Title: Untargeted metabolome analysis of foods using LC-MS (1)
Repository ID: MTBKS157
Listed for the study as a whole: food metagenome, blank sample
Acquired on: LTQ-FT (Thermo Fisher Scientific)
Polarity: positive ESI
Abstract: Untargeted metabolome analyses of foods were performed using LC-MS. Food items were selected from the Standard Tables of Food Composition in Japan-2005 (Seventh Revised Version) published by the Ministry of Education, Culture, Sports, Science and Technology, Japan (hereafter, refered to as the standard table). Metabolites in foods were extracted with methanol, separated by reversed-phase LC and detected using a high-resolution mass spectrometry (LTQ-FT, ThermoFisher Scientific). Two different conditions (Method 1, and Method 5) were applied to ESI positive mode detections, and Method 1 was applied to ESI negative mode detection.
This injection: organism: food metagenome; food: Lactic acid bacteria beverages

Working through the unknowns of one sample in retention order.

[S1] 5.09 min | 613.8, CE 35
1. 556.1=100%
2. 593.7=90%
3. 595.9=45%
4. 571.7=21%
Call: Reads as inorganic or metal-containing ion.

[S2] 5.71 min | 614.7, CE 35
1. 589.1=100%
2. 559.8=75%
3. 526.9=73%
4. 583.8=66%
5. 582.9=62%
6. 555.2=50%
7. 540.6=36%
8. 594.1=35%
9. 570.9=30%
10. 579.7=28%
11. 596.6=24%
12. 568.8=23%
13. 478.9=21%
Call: Reads as inorganic or metal-containing ion.

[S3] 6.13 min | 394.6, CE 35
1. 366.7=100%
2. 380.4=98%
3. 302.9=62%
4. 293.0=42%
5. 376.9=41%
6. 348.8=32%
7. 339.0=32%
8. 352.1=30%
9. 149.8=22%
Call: Reads as inorganic or metal-containing ion. The spectrum may be mixed.
